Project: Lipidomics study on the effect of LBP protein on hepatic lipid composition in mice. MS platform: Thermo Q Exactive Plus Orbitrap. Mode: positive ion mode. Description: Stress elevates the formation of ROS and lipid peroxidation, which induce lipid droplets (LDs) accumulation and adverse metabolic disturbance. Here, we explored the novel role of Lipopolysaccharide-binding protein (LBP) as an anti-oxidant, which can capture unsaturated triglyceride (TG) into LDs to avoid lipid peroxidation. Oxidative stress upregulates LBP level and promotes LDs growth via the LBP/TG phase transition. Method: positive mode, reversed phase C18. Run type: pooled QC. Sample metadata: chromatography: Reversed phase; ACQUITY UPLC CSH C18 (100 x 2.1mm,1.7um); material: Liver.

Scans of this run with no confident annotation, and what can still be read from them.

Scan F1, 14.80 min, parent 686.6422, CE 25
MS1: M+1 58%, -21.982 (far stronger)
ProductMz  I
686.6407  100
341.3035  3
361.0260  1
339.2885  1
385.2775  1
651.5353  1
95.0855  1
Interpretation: Composition C43H85NNaO3+; not identified further. Another ion of the same compound would help confirm this.

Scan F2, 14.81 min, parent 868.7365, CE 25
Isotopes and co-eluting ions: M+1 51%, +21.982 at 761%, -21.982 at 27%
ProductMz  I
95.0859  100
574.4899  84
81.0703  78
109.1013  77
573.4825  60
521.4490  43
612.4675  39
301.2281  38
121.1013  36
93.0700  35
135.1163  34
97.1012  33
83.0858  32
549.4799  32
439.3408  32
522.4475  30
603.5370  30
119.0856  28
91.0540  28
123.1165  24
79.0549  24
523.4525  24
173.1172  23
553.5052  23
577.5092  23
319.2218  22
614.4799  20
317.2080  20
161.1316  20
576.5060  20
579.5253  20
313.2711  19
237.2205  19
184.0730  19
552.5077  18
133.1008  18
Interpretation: Ion formula probably C55H98NO6+. Likely class: Glycerolipids. Estimated probability 0.86.
Peaks: m/z 79.0549 C6H7+; m/z 81.0703 C6H9+; m/z 83.0858 C6H11+; m/z 91.0540 C7H7+; m/z 93.0700 C7H9+; m/z 95.0859 C7H11+; m/z 97.1012 C7H13+; m/z 109.1013 C8H13+; m/z 119.0856 C9H11+; m/z 121.1013 C9H13+; m/z 123.1165 C9H15+; m/z 133.1008 C10H13+; m/z 135.1163 C10H15+; m/z 173.1172 C9H17O3+; m/z 184.0730 C9H12O4+•; m/z 439.3408 C26H47O5+; m/z 523.4525 C36H59O2+; m/z 577.5092 C36H67NO4+•; m/z 603.5370 C39H71O4+; m/z 614.4799 C38H64NO5+

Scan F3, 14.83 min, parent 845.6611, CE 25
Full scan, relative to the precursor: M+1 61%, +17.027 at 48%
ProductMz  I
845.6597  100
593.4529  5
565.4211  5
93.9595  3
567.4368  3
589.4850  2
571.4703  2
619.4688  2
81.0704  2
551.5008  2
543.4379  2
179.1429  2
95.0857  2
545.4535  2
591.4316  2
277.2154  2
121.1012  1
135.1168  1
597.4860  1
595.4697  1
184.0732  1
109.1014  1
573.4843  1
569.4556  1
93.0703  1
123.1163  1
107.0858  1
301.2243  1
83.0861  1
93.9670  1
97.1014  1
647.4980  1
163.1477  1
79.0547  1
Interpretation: Ion formula probably C53H90NaO6+.
Peaks: m/z 79.0547 C6H7+; m/z 81.0704 C6H9+; m/z 83.0861 C6H11+; m/z 93.0703 C7H9+; m/z 95.0857 C7H11+; m/z 97.1014 C7H13+; m/z 107.0858 C8H11+; m/z 109.1014 C8H13+; m/z 121.1012 C9H13+; m/z 123.1163 C9H15+; m/z 135.1168 C10H15+; m/z 163.1477 C12H19+; m/z 179.1429 C12H19O+; m/z 184.0732 C9H12O4+•; m/z 277.2154 C16H30NaO2+; m/z 543.4379 C33H60NaO4+; m/z 545.4535 C33H62NaO4+; m/z 551.5008 C33H68NaO4+; m/z 567.4368 C35H60NaO4+; m/z 571.4703 C35H64NaO4+; m/z 573.4843 C35H66NaO4+; m/z 589.4850 C37H65O5+; m/z 593.4529 C37H62NaO4+; m/z 595.4697 C37H64NaO4+; m/z 597.4860 C37H66NaO4+; m/z 619.4688 C39H64NaO4+; m/z 845.6597 C53H90NaO6+ precursor
